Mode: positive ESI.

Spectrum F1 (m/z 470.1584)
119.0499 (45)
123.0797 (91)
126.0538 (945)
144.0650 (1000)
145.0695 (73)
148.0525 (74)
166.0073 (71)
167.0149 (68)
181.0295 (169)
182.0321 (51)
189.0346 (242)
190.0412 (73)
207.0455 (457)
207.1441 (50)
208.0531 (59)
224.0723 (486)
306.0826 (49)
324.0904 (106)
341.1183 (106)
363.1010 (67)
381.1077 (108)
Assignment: C20H28N3O8S+; most likely C20H27N3O8S as [M+H]+. No structure assigned. Likely class: Carboxylic acids and derivatives. This scan alone may not settle the call. Confidence 0.88. Retention 217 s.
Fragment ions: 381.1077 = C17H21N2O6S+ loss of C3H7NO2; 363.1010 = C17H19N2O5S+; 341.1183 = C16H21O8+; 224.0723 = C11H14NO2S+; 207.0455 = C11H11O2S+; 190.0412 = C9H8N3S+; 181.0295 = C9H9O2S+; 167.0149 = C8H7O2S+; 148.0525 = C4H10N3OS+; 144.0650 = C6H10NO3+; 126.0538 = C6H8NO2+; 123.0797 = C8H11O+; 119.0499 = C8H7O+
Candidates for C20H27N3O8S [M+H]+, with the chance of each: COc1cc(C=CCSCC(NC(=O)CCC(N)C(=O)O)C(=O)NCC(=O)O)ccc1O 19%; COc1cc(C=CCNC(CCC(=O)NC(CS)C(=O)NCC(=O)O)C(=O)O)ccc1O (in silico) 4%; something else 77%

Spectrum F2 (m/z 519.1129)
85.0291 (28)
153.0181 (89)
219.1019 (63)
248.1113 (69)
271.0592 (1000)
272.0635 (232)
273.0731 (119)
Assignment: [M+H]+ of C24H22O13; probably O=C(O)CC(=O)OCC1OC(Oc2cc(O)c3c(=O)cc(-c4ccc(O)cc4)oc3c2)C(O)C(O)C1O or a near isomer. Confidence 0.79. Retention 224 s.
Fragment ions: 273.0731 = C15H13O5+; 271.0592 = C15H11O5+; 219.1019 = C13H15O3+; 153.0181 = C7H5O4+

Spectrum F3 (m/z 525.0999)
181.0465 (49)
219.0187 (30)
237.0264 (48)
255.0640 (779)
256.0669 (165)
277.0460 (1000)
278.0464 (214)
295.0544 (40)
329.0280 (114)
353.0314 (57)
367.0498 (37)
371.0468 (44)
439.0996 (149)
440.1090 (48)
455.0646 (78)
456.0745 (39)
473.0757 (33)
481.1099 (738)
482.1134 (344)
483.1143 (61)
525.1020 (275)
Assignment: [M+Na]+ of C24H22O12; probably Malonyldaidzin, O=C(O)CC(=O)OCC1OC(Oc2ccc3c(=O)c(-c4ccc(O)cc4)coc3c2)C(O)C(O)C1O or a near isomer. Confidence 0.82. Retention 236 s.
Fragment ions: 525.1020 = precursor; 481.1099 = C23H22NaO10+ loss of CO2; 371.0468 = C20H12NaO6+; 295.0544 = C15H12NaO5+; 255.0640 = C15H11O4+
Candidates for C24H22O12 [M+Na]+, with the chance of each: Malonyldaidzin, O=C(O)CC(=O)OCC1OC(Oc2ccc3c(=O)c(-c4ccc(O)cc4)coc3c2)C(O)C(O)C1O 43%; O=C(O)CC(=O)OCC1OC(Oc2cc(O)c3c(=O)c(-c4ccccc4)coc3c2)C(O)C(O)C1O 7%; something else 50%

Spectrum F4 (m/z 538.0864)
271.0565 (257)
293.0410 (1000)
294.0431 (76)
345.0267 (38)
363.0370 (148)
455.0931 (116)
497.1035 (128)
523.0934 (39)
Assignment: Candidate ion formulas, none certain: C28H21KNO8+ 0.10. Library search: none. Retention 254 s.

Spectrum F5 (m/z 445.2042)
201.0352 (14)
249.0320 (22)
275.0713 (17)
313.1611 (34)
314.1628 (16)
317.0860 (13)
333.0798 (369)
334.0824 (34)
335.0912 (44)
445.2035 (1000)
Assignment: [M+Na]+ of C19H34O10; a weak lead is 1-Octen-3-yl primeveroside, C=CC(CCCCC)OC1OC(COC2OCC(O)C(O)C2O)C(O)C(O)C1O or something close to it. Confidence 0.63. Retention 257 s.
Fragment ions: 445.2035 = precursor; 335.0912 = C11H20NaO10+; 333.0798 = C11H18NaO10+; 313.1611 = C14H26NaO6+; 275.0713 = C9H16NaO8+
Candidates for C19H34O10 [M+Na]+, with the chance of each: 1-Octen-3-yl primeveroside, C=CC(CCCCC)OC1OC(COC2OCC(O)C(O)C2O)C(O)C(O)C1O 34%; something else 66%

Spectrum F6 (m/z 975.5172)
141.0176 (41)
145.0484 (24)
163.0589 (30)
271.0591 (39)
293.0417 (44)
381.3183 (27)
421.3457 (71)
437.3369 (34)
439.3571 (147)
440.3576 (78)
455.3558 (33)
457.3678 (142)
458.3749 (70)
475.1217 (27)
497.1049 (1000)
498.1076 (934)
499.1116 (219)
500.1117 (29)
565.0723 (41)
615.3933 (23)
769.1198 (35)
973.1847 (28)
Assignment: C48H79O20+; most likely C48H78O20 as [M+H]+. No structure assigned. Confidence 0.84. Retention 269 s.
Fragment ions: 497.1049 = C25H21O11+; 457.3678 = C30H49O3+; 439.3571 = C30H47O2+; 293.0417 = C17H9O5+; 141.0176 = C6H5O4+

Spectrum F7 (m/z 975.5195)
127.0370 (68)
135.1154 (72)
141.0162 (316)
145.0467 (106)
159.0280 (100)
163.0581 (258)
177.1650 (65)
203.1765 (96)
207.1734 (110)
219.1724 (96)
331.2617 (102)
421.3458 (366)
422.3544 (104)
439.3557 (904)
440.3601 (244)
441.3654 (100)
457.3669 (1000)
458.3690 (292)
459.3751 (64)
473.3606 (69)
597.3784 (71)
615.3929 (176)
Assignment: C48H79O20+; most likely C48H78O20 as [M+H]+. No structure assigned. Confidence 0.88. Retention 288 s.
Fragment ions: 615.3929 = C29H59O13+; 473.3606 = C30H49O4+; 457.3669 = C30H49O3+; 439.3557 = C30H47O2+; 331.2617 = C22H35O2+; 219.1724 = C15H23O+; 207.1734 = C14H23O+; 203.1765 = C15H23+; 163.0581 = C6H11O5+; 159.0280 = C6H7O5+; 141.0162 = C6H5O4+; 135.1154 = C10H15+; 127.0370 = C6H7O3+

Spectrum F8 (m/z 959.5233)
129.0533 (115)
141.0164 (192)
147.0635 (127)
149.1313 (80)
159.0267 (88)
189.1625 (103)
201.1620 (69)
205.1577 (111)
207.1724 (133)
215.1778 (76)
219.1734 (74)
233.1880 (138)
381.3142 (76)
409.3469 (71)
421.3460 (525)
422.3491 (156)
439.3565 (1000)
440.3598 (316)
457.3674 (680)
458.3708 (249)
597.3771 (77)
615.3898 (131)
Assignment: [M+H]+ of C48H78O19; a weak lead is CC1OC(OC2C(OC3C(OC4CCC5(C)C(CCC6(C)C5CC=C5C7CC(C)(CO)CC(O)C7(C)CCC56C)C4(C)CO)OC(C(=O)O)C(O)C3O)OC(CO)C(O)C2O)C(O)C(O)C1O or something close to it. Confidence 0.53. Retention 296 s.
Fragment ions: 457.3674 = C30H49O3+; 439.3565 = C30H47O2+; 409.3469 = C29H45O+; 381.3142 = C27H41O+; 233.1880 = C16H25O+; 219.1734 = C15H23O+; 215.1778 = C16H23+; 207.1724 = C14H23O+; 205.1577 = C14H21O+; 201.1620 = C15H21+; 189.1625 = C14H21+; 159.0267 = C6H7O5+; 149.1313 = C11H17+; 147.0635 = C6H11O4+; 141.0164 = C6H5O4+; 129.0533 = C6H9O3+
Candidates for C48H78O19 [M+H]+, with the chance of each: CC1OC(OC2C(OC3C(OC4CCC5(C)C(CCC6(C)C5CC=C5C7CC(C)(CO)CC(O)C7(C)CCC56C)C4(C)CO)OC(C(=O)O)C(O)C3O)OC(CO)C(O)C2O)C(O)C(O)C1O 26%; soyasaponin A3, CC1OC(OC2C(OC3C(OC4CCC5(C)C(CCC6(C)C5CC=C5C7CC(C)(C)C(O)C(O)C7(C)CCC56C)C4(C)CO)OC(C(=O)O)C(O)C3O)OC(CO)C(O)C2O)C(O)C(O)C1O 11%; CC1OC(OC2C(OC3C(OC4CCC5(C)C(CCC6(C)C5CC=C5C7CC(C)(CO)C(C)C(O)C7(C)CCC56C)C4CO)OC(C(=O)O)C(O)C3O)OC(CO)C(O)C2O)C(O)C(O)C1O 5%; something else 58%

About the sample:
Source given for the study: food metagenome
Instrument: maXis
Material: food and beverage
Method: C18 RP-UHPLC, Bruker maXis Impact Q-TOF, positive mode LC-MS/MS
Extract: ethanol
Title: Global Foodomics dataset 3500
Tags: food
